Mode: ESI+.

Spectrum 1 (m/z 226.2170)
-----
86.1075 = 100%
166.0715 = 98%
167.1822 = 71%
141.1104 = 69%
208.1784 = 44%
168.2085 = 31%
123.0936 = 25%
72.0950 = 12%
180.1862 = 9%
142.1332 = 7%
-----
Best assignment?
Composition C14H28NO+; not identified further. This scan alone may not settle the call. Much of the strong signal is not assigned to this ion. Observed at 24.0 min.

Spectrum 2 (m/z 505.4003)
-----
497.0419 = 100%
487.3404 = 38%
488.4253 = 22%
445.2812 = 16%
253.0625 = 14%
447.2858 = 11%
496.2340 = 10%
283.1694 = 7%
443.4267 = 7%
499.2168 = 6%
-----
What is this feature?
Best ion formula, uncertain: C30H53N2O4+. This scan alone may not settle the call. Much of the strong signal is not assigned to this ion. Observed at 25.0 min.

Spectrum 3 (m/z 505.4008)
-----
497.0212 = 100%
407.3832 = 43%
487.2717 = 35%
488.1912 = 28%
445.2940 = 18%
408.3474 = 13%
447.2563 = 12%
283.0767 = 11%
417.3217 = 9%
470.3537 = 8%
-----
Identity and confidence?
Best ion formula, uncertain: C30H53N2O4+. This scan alone may not settle the call. Observed at 23.5 min.

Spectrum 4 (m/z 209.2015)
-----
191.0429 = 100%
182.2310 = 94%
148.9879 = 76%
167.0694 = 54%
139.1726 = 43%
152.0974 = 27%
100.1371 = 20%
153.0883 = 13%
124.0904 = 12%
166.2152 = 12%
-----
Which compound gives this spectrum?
Composition C13H25N2+; not identified further. This scan alone may not settle the call. Much of the strong signal is not assigned to this ion. Observed at 25.0 min.

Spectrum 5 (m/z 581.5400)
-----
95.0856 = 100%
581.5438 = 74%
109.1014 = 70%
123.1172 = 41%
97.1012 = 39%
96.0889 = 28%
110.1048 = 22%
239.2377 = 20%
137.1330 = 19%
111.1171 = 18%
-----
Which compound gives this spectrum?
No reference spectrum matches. No confident formula. Fragments with one fitting formula: 137.1330 C10H17+, 123.1172 C9H15+, 111.1171 C8H15+, 109.1014 C8H13+, 97.1012 C7H13+, 95.0856 C7H11+. Observed at 24.1 min.

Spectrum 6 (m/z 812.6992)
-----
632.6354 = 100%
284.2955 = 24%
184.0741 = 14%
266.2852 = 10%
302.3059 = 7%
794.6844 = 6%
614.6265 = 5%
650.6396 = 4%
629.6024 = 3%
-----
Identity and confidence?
Tentatively the lipid HexCer 42:1;O2 (C48H93NO8, [M+H]+). Observed at 23.7 min.
Peak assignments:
  632.6354 C42H82NO2+ loss of C6H12O6
  614.6265 C42H80NO+ loss of C6H14O7
  302.3059 C18H40NO2+
  284.2955 C18H38NO+
  266.2852 C18H36N+
  184.0741 C9H12O4+•

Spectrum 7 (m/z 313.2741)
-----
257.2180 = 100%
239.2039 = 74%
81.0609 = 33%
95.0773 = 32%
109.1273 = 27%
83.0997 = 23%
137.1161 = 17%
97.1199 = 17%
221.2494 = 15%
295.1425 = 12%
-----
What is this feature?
Best ion formula, uncertain: C19H37O3+. This scan alone may not settle the call. Observed at 24.2 min.

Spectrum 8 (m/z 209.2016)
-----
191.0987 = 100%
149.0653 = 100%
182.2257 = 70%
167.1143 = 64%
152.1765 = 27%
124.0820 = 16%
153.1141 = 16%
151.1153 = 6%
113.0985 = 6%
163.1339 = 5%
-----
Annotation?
Composition C13H25N2+; not identified further. This scan alone may not settle the call. Much of the strong signal is not assigned to this ion. Observed at 24.2 min.

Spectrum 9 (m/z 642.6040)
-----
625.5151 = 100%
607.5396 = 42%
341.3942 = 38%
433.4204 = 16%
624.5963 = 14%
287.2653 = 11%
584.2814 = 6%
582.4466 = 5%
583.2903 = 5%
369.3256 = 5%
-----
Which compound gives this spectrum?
Best ion formula, uncertain: C39H80NO5+. Observed at 25.0 min.

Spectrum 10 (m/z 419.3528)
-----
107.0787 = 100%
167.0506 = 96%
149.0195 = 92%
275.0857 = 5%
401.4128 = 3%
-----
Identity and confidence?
Best ion formula, uncertain: C27H47O3+. This scan alone may not settle the call. Much of the strong signal is not assigned to this ion. Observed at 23.3 min.

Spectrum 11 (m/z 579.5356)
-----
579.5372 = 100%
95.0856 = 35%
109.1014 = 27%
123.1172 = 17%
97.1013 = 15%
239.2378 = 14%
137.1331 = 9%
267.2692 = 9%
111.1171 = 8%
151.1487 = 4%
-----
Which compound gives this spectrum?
Best ion formula, uncertain: C37H71O4+. Observed at 24.0 min.
Peak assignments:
  579.5372 C37H71O4+ precursor
  267.2692 C18H35O+
  239.2378 C16H31O+
  151.1487 C11H19+
  137.1331 C10H17+
  123.1172 C9H15+
  111.1171 C8H15+
  109.1014 C8H13+
  97.1013 C7H13+
  95.0856 C7H11+

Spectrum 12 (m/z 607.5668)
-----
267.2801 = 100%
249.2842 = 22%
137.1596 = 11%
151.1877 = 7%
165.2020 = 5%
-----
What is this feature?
Composition C39H75O4+; not identified further. This scan alone may not settle the call. Observed at 24.9 min.

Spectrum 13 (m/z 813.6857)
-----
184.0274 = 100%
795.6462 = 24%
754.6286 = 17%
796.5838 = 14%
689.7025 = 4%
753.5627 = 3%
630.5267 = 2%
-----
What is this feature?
Best ion formula, uncertain: C47H94N2O6P+. This scan alone may not settle the call. Observed at 22.9 min.

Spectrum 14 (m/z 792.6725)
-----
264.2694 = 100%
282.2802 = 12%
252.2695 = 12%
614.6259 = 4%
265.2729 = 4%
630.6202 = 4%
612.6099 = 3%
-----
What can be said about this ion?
Likely the lipid HexCer 42:2;O2 (C48H91NO8, [M+H-H2O]+). Observed at 23.3 min.
Peak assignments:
  614.6259 C42H80NO+ loss of C6H10O6
  282.2802 C18H36NO+
  264.2694 C18H34N+
  252.2695 C17H34N+

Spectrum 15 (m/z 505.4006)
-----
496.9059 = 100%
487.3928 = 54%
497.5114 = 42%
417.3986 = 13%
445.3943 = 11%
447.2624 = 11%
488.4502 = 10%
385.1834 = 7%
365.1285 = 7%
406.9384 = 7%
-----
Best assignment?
Best ion formula, uncertain: C30H53N2O4+. This scan alone may not settle the call. Observed at 22.8 min.

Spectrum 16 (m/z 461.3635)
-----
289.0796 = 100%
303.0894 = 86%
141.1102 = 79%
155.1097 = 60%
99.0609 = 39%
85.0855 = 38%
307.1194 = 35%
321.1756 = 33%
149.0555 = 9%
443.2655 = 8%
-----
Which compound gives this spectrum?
Composition C29H49O4+; not identified further. This scan alone may not settle the call. Much of the strong signal is not assigned to this ion. Observed at 22.8 min.

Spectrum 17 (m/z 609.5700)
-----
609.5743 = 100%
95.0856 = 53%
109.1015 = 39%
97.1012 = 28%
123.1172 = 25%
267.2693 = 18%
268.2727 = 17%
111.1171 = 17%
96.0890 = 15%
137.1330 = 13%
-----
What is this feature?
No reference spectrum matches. No confident formula. Fragments with one fitting formula: 137.1330 C10H17+, 123.1172 C9H15+, 111.1171 C8H15+, 109.1015 C8H13+, 97.1012 C7H13+, 95.0856 C7H11+. Observed at 24.9 min.

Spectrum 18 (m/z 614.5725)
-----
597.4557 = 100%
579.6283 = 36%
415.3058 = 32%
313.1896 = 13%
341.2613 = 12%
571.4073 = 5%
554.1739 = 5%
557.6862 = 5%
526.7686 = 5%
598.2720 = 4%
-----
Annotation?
Best ion formula, uncertain: C37H76NO5+. Observed at 24.1 min.

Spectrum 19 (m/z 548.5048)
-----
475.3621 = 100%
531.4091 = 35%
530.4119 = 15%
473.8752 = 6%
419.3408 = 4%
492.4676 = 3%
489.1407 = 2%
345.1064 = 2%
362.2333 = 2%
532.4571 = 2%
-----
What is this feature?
Composition C35H66NO3+; not identified further. This scan alone may not settle the call. Much of the strong signal is not assigned to this ion. Observed at 23.4 min.

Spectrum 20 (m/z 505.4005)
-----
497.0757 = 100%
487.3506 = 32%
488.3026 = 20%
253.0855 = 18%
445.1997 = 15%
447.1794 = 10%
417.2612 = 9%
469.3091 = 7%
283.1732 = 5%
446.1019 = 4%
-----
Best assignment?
Best ion formula, uncertain: C30H53N2O4+. This scan alone may not settle the call. Much of the strong signal is not assigned to this ion. Observed at 24.4 min.

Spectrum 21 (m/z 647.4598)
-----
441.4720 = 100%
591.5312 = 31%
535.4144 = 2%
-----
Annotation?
Composition C42H64O3P+; not identified further. This scan alone may not settle the call. Observed at 24.5 min.

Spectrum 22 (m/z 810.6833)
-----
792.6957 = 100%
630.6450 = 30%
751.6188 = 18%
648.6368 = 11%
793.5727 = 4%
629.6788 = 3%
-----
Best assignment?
Best ion formula, uncertain: C48H92NO8+. Much of the strong signal is not assigned to this ion. Observed at 23.3 min.

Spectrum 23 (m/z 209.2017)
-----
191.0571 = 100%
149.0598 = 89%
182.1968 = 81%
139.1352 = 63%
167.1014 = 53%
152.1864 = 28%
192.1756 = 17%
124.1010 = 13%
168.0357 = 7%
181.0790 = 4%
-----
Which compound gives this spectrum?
Composition C13H25N2+; not identified further. This scan alone may not settle the call. Much of the strong signal is not assigned to this ion. Observed at 24.6 min.

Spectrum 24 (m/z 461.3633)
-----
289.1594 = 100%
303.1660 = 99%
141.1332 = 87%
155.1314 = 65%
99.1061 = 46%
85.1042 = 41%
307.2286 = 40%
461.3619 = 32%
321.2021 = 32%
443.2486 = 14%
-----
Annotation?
Best ion formula, uncertain: C29H49O4+. This scan alone may not settle the call. Much of the strong signal is not assigned to this ion. Observed at 24.5 min.

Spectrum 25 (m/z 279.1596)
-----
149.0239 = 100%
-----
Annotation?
C16H23O4+; most likely C16H22O4 as [M+H]+. No structure assigned. Class: Benzene and substituted derivatives. This scan alone may not settle the call. Observed at 23.6 min.
Peak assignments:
  149.0239 C8H5O3+ loss of C8H18O
Chance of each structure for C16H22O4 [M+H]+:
  Dibutyl phthalate, CCCCOC(=O)c1ccccc1C(=O)OCCCC (0.30)
  Diisobutyl phthalate, CC(C)COC(=O)c1ccccc1C(=O)OCC(C)C (0.05)
  Octyl hydrogen phthalate, CCCCCCCCOC(=O)c1ccccc1C(=O)O (0.05)
  not listed (0.60)

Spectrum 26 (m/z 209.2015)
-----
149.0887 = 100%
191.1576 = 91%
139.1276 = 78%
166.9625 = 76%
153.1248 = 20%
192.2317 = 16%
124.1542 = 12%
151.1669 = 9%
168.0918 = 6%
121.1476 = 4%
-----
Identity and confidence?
Composition C13H25N2+; not identified further. This scan alone may not settle the call. Much of the strong signal is not assigned to this ion. Observed at 23.9 min.

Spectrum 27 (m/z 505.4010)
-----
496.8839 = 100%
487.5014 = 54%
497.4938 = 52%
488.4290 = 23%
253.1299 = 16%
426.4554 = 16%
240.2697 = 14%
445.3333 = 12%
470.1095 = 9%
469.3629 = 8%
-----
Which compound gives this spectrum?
Best ion formula, uncertain: C30H53N2O4+. This scan alone may not settle the call. Observed at 23.1 min.

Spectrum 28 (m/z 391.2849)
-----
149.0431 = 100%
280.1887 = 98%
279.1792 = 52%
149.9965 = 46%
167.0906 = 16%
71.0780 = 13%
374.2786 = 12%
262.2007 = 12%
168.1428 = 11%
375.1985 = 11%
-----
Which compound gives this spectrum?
Best ion formula, uncertain: C24H39O4+. This scan alone may not settle the call. Much of the strong signal is not assigned to this ion. Observed at 24.5 min.

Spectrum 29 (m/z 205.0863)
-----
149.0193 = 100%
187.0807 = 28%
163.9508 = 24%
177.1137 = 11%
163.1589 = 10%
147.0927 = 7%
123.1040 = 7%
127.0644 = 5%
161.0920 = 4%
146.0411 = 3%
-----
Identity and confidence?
Best ion formula, uncertain: C12H13O3+. This scan alone may not settle the call. Much of the strong signal is not assigned to this ion. Observed at 23.7 min.

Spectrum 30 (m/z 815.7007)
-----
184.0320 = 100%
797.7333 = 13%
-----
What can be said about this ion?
Likely the lipid SM 42:1;O2 (C47H95N2O6P, [M+H]+). Observed at 23.4 min.

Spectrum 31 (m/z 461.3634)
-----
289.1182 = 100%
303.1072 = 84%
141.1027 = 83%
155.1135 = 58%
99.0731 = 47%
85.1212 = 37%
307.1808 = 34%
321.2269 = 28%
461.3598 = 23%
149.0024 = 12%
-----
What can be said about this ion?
Best ion formula, uncertain: C29H49O4+. This scan alone may not settle the call. Much of the strong signal is not assigned to this ion. Observed at 23.7 min.

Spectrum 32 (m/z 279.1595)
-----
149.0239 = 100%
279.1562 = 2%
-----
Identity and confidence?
C16H23O4+; most likely C16H22O4 as [M+H]+. No structure assigned. Class: Benzene and substituted derivatives. Observed at 24.7 min.
Peak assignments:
  149.0239 C8H5O3+ loss of C8H18O
Chance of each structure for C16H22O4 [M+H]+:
  Diisobutyl phthalate, CC(C)COC(=O)c1ccccc1C(=O)OCC(C)C (0.30)
  Dibutyl phthalate, CCCCOC(=O)c1ccccc1C(=O)OCCCC (0.06)
  Octyl hydrogen phthalate, CCCCCCCCOC(=O)c1ccccc1C(=O)O (0.05)
  not listed (0.59)

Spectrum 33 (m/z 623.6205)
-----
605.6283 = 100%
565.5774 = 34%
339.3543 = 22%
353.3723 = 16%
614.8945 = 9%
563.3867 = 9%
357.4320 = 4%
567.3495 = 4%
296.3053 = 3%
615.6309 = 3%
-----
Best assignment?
Reads as inorganic or metal-containing ion. This scan alone may not settle the call. Observed at 22.8 min.

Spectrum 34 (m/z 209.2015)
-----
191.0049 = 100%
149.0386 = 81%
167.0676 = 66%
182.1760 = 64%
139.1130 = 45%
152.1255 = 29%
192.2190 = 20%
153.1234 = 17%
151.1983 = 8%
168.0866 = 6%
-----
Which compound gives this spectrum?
Composition C13H25N2+; not identified further. This scan alone may not settle the call. Much of the strong signal is not assigned to this ion. Observed at 22.8 min.

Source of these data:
Organism or sample type: Homo sapiens
Instrument: LTQ Velos ETD
Preparation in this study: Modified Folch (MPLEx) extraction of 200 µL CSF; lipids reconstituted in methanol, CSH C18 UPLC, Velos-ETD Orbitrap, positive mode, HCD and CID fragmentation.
Method: lipidomics LC-MS/MS positive mode
Clinical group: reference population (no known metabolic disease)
Material: cerebrospinal fluid
Title: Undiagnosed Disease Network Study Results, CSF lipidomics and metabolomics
Tags: metabolomics, lipidomics, rare disease, undiagnosed diseases, cerebrospinal fluid
